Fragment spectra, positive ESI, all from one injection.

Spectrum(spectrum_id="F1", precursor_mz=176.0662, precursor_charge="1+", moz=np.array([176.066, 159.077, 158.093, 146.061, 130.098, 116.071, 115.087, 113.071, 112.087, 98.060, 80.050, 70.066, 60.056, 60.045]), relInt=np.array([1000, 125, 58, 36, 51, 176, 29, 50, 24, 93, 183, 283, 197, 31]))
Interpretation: Ion formula probably C5H10N3O4+. Possibly formed in the source. RT 23 s.

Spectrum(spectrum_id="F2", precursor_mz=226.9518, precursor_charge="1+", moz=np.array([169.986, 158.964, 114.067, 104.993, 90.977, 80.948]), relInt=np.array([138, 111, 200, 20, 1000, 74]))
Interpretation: Likely inorganic or metal-containing ion. RT 19 s.

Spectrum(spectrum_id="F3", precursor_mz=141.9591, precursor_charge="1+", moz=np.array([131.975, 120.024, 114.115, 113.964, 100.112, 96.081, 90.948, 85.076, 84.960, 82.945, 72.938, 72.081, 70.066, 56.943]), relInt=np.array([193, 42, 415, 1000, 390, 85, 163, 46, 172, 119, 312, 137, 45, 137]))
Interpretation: Likely inorganic or metal-containing ion. RT 25 s.

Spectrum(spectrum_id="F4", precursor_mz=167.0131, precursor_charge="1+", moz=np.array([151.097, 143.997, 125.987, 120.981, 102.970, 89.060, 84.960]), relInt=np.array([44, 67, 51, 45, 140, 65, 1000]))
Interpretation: Likely inorganic or metal-containing ion. RT 25 s.

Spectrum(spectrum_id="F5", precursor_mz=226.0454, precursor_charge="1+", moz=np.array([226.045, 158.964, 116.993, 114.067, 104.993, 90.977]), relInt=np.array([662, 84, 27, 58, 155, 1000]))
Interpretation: Likely inorganic or metal-containing ion. RT 22 s.

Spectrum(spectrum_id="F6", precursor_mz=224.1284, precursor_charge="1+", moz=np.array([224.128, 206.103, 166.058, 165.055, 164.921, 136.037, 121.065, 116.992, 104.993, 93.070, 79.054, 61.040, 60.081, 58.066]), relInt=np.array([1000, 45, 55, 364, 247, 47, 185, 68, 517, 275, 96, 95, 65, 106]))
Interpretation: Ion formula probably C12H18NO3+. RT 20 s.
Assigned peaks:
- 58.066: C3H8N+
- 60.081: C3H10N+
- 79.054: C6H7+
- 93.070: C7H9+
- 121.065: C8H9O+
- 165.055: C9H9O3+
- 224.128: C12H18NO3+ precursor

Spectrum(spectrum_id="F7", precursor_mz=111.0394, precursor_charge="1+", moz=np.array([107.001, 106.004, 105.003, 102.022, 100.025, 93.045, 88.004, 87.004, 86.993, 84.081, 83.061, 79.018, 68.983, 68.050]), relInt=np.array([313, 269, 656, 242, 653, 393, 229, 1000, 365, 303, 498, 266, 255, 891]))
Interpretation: No confident formula. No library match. RT 21 s.

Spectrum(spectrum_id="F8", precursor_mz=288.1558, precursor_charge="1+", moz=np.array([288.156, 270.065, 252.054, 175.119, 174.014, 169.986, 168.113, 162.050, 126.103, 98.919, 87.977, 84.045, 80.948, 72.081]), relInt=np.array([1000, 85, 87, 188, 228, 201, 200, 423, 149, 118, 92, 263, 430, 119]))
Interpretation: Ion formula probably C12H22N3O5+. This spectrum alone may not be enough to confirm it. RT 20 s.
Assigned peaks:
- 72.081: C4H10N+
- 84.045: C4H6NO+
- 126.103: C6H12N3+
- 162.050: C4H8N3O4+
- 168.113: C8H14N3O+
- 174.014: C4H4N3O5+
- 288.156: C12H22N3O5+ precursor
Candidates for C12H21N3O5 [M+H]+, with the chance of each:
- NCCCCC(NC(=O)C1CCCN1C(=O)O)C(=O)O, p=0.52
- none of these, p=0.48

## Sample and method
Sample origin: Homo sapiens
Acquired on: Q Exactive
Study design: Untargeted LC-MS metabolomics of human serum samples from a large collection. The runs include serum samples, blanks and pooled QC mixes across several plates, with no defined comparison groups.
Material: serum
Project: U19 T1000 Serum Untargeted Metabolomics
